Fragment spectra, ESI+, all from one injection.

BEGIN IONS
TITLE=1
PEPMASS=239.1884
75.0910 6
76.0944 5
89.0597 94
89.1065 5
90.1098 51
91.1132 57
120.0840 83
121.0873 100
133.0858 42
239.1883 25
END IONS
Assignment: Formula: undetermined. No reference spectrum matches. RT = 2.5 min

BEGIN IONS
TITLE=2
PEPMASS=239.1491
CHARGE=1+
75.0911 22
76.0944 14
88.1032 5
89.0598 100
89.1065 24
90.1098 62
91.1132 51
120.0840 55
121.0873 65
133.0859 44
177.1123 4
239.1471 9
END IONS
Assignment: Ion formula C10H23O6+; adduct and structure open. A better scan would help confirm this. Much of the strong signal is not assigned to this ion. RT = 2.4 min

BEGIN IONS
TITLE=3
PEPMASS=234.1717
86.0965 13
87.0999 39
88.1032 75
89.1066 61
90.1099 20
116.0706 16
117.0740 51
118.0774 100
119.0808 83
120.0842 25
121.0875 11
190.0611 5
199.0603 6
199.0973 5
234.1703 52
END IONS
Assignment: By mass alone: 116.0706 C5H10NO2+, 86.0965 C5H12N+. Formula: undetermined. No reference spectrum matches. RT = 2.3 min

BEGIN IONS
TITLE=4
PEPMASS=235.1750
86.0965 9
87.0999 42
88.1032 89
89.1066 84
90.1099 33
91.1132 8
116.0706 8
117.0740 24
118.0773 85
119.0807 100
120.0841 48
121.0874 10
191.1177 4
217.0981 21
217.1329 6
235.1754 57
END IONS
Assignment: By mass alone: 116.0706 C5H10NO2+, 86.0965 C5H12N+. Formula: undetermined. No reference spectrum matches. RT = 2.3 min

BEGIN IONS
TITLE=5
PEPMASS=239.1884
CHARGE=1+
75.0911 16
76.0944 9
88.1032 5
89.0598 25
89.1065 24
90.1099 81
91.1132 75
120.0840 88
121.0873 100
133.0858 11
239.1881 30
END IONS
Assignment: Formula: undetermined. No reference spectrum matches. RT = 2.4 min

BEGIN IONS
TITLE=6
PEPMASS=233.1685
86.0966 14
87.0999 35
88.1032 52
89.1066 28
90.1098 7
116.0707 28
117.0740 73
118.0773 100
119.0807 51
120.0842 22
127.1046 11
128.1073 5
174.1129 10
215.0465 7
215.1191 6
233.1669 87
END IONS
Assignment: By mass alone: 86.0966 C5H12N+. Formula: undetermined. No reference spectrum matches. RT = 2.6 min

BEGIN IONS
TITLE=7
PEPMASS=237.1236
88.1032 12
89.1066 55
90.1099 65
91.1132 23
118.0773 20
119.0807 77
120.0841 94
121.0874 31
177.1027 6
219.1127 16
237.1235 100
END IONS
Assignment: Losses from the precursor: H2O to 219.1127. Assigned ions: 219.1127 C12H15N2O2+, 119.0807 C4H11N2O2+, 89.1066 C4H13N2+. Best ion formula, uncertain: C12H17N2O3+. RT = 2.3 min

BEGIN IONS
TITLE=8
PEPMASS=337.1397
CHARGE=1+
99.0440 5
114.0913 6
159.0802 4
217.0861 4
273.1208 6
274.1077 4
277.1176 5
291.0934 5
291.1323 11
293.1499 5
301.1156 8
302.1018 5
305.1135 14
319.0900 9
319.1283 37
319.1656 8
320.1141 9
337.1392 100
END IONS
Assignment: Losses from the precursor: NH3 to 320.1141, H2O to 319.1283, CH4O to 305.1135, C2H4O2 to 277.1176. Fragments: 320.1141 C16H18NO6+, 319.1283 C16H19N2O5+, 305.1135 C15H17N2O5+, 114.0913 C6H12NO+. Best ion formula, uncertain: C16H21N2O6+. RT = 2.7 min

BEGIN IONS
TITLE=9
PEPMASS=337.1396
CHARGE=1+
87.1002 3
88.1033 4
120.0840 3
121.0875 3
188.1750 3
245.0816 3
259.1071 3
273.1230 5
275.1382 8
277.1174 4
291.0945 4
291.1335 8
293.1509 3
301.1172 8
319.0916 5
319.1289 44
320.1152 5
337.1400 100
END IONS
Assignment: Losses from the precursor: H2O to 319.1289, CH2O2 to 291.1335, CH2O2 + H2O to 273.1230. Fragments: 319.1289 C16H19N2O5+, 291.1335 C15H19N2O4+. Ion C16H21N2O6+, likely [M+H]+ of C16H20N2O6; structure open. RT = 2.2 min

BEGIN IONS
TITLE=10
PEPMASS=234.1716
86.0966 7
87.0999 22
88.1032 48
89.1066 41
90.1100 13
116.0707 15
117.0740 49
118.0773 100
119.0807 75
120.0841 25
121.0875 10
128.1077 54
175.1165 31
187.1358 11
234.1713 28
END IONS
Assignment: By mass alone: 116.0707 C5H10NO2+, 86.0966 C5H12N+. Formula: undetermined. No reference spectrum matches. RT = 2.6 min

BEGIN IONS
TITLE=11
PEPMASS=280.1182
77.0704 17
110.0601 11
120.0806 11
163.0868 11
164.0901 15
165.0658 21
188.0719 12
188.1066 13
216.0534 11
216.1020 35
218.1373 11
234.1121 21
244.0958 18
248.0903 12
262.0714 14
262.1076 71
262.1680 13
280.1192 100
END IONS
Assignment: Losses from the precursor: H2O to 262.1076, CH2O2 to 234.1121, CH2O2 + H2O to 216.1020. Peaks explained: 262.1076 C14H16NO4+, 216.1020 C13H14NO2+. Ion formula C14H18NO5+; adduct and structure open. RT = 2.7 min

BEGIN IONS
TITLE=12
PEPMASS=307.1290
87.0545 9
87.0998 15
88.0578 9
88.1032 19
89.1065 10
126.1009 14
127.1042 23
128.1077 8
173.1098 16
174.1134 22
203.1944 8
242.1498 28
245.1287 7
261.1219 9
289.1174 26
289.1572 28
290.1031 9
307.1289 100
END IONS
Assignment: Losses from the precursor: NH3 to 290.1031, H2O to 289.1174. Ion formula C15H19N2O5+; adduct and structure open. A better scan would help confirm this. RT = 2.8 min

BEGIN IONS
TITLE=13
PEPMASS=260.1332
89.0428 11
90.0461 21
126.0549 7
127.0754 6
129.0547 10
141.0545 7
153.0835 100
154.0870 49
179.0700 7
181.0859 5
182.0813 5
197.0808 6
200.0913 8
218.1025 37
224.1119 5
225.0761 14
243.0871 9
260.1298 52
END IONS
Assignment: By mass alone: 141.0545 C7H9O3+, 129.0547 C6H9O3+, 127.0754 C7H11O2+, 126.0549 C6H8NO2+. Formula: undetermined. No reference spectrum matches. RT = 2.5 min

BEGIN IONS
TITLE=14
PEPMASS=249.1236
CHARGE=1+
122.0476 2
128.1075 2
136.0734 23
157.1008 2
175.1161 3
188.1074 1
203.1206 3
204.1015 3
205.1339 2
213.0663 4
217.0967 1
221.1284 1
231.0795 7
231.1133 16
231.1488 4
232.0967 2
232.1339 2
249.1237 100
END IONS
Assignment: Losses from the precursor: NH3 to 232.0967, H2O to 231.1133, CH3NO to 204.1015. Fragments: 231.1133 C13H15N2O2+, 204.1015 C12H14NO2+. Best ion formula, uncertain: C13H17N2O3+. RT = 2.7 min

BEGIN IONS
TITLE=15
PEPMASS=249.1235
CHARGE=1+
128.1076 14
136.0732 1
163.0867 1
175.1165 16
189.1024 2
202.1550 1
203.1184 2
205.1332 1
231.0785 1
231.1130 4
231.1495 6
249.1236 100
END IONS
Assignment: Losses from the precursor: H2O to 231.1130, CH2O2 to 203.1184. Best ion formula, uncertain: C13H17N2O3+. A better scan would help confirm this. RT = 2.6 min

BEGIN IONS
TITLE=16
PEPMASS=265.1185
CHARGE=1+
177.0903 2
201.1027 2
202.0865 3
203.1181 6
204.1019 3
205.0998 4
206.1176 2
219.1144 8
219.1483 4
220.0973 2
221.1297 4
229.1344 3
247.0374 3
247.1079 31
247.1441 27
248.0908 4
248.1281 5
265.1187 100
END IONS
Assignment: Losses from the precursor: NH3 to 248.0908, H2O to 247.1079, CO2 to 221.1297. Peaks explained: 247.1079 C13H15N2O3+, 204.1019 C12H14NO2+, 203.1181 C12H15N2O+, 202.0865 C12H12NO2+. Ion formula C13H17N2O4+; adduct and structure open. RT = 2.6 min

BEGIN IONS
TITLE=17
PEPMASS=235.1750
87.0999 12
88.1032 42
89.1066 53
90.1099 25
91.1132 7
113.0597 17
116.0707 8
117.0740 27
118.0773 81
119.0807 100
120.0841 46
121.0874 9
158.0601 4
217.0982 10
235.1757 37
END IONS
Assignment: By mass alone: 116.0707 C5H10NO2+. Formula: undetermined. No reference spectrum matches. RT = 2.6 min

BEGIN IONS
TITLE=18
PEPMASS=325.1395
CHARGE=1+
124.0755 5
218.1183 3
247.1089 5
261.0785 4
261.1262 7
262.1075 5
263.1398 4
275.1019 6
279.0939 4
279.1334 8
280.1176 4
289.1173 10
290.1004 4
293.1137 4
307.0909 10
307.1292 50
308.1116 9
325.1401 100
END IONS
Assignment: Losses from the precursor: H2O to 307.1292, 2 H2O to 289.1173, CH2O2 to 279.1334. Fragments: 307.1292 C15H19N2O5+, 279.1334 C14H19N2O4+. Ion C15H21N2O6+, likely [M+H]+ of C15H20N2O6; structure open. RT = 2.3 min

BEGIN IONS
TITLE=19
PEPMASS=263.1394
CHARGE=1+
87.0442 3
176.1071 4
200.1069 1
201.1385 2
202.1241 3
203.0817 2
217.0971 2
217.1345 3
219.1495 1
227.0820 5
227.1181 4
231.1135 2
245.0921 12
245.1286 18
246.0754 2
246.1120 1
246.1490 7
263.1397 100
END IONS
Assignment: Losses from the precursor: H2O to 245.1286, 2 H2O to 227.1181, CH2O2 to 217.1345, C2H6O to 217.0971. Peaks explained: 245.1286 C14H17N2O2+, 227.1181 C14H15N2O+, 217.1345 C13H17N2O+, 217.0971 C12H13N2O2+, 176.1071 C11H14NO+, 87.0442 C4H7O2+. Best ion formula, uncertain: C14H19N2O3+. RT = 2.7 min

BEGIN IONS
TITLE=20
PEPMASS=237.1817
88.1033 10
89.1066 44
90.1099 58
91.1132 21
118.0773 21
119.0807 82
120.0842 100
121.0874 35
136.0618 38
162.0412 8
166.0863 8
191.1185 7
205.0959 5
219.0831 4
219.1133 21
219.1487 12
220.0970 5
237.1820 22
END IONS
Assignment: By mass alone: 136.0618 C5H6N5+. Commonly read as 136.0618 (protonated adenine), though other structures fit. Formula: undetermined. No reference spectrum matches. RT = 2.6 min

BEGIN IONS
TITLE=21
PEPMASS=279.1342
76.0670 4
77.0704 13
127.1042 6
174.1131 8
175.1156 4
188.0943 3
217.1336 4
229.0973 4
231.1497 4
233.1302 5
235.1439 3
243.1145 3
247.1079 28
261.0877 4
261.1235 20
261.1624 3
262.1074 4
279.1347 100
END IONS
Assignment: Losses from the precursor: NH3 to 262.1074, H2O to 261.1235, CH4O to 247.1079, CO2 to 235.1439. Best ion formula, uncertain: C14H19N2O4+. RT = 2.6 min

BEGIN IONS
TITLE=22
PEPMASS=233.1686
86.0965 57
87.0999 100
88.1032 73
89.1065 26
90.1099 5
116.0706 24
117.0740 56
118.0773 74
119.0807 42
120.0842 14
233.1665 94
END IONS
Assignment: By mass alone: 86.0965 C5H12N+. Commonly read as 86.0965 (leucine or isoleucine immonium), though other structures fit. Formula: undetermined. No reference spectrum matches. RT = 2.4 min

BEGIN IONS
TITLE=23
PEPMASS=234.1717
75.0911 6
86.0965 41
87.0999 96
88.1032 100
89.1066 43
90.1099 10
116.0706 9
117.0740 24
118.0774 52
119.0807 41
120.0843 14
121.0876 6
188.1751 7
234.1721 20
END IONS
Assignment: By mass alone: 116.0706 C5H10NO2+, 86.0965 C5H12N+. Commonly read as 86.0965 (leucine or isoleucine immonium), though other structures fit. Formula: undetermined. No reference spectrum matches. RT = 2.4 min

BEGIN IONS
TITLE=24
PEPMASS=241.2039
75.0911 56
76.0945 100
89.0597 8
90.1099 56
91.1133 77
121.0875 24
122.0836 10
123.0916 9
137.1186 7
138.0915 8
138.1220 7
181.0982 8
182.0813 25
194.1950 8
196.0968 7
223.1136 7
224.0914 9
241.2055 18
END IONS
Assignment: By mass alone: 138.0915 C8H12NO+. Formula: undetermined. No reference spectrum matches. RT = 2.5 min

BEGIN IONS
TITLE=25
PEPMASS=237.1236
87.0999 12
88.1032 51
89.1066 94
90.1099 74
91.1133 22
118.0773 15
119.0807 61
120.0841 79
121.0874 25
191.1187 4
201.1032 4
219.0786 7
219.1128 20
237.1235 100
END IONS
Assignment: Losses from the precursor: H2O to 219.1128. Peaks explained: 119.0807 C4H11N2O2+, 89.1066 C4H13N2+. Best ion formula, uncertain: C12H17N2O3+. RT = 2.2 min

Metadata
Source given for the study: environmental samples
Acquired on: Q Exactive
Run details: extract: PPL solid-phase extraction, methanol eluate; material: seawater dissolved organic matter extract; setting: dark incubation experiment; time: initial
Dataset: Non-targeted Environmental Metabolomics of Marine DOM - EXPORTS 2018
